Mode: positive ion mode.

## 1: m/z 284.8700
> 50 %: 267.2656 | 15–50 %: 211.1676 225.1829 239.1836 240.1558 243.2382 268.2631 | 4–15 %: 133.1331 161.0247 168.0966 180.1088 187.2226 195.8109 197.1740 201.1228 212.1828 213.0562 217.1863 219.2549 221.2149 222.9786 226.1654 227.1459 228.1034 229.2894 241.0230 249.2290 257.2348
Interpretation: Likely inorganic or metal-containing ion. A better scan would help confirm this. Estimated probability 0.78. RT 1.0 min.

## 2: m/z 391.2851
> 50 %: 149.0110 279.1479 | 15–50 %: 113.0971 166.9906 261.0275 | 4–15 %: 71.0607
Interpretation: Tentative composition C24H39O4+. A better scan would help confirm this. Some main peaks are unassigned, so the spectrum may be mixed. RT 1.1 min.

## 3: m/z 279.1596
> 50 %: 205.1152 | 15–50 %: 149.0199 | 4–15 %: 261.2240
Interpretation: The ion is C16H23O4+. A better scan would help confirm this. Some main peaks are unassigned, so the spectrum may be mixed. RT 1.2 min.

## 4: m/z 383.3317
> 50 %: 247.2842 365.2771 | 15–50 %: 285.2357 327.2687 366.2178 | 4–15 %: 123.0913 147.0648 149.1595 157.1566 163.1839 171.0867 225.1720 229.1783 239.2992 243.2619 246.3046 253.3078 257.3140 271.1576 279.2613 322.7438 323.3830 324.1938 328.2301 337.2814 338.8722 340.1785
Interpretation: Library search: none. No formula scored well. Mass differences fit C4H8 to 327.2687. Low-mass fragments fit 123.0913 C7H11N2+. RT 1.2 min.

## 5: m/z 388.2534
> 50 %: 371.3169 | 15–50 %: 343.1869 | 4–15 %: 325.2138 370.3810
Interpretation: The ion is C16H38NO9+. A better scan would help confirm this. Some main peaks are unassigned, so the spectrum may be mixed. RT 1.2 min.

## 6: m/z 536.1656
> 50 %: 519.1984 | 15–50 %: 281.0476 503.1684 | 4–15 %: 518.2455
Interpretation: Likely siloxane background ion. A better scan would help confirm this. Estimated probability 0.93. RT 1.2 min.

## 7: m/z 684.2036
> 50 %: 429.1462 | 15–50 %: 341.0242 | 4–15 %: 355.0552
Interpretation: Likely siloxane background ion. A better scan would help confirm this. Estimated probability 0.93. RT 1.3 min.

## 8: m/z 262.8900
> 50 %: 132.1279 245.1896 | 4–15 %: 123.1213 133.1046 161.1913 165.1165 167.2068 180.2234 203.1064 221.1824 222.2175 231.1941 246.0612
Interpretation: Likely inorganic or metal-containing ion. A better scan would help confirm this. Estimated probability 0.78. RT 1.5 min.

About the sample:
Sample origin: Mus musculus; MERS coronavirus
Mass spectrometer: LTQ Orbitrap Velos
Material: lung
Dose: 5x10^4 pfu
Time: day 7
Strain: C57BL/6J-hDPP4
Method: lipidomics LC-MS/MS positive mode, LTQ Orbitrap Velos, HSS T3
Treatment: icMERS-CoV MA1 infection, 5x10^4 pfu
Title: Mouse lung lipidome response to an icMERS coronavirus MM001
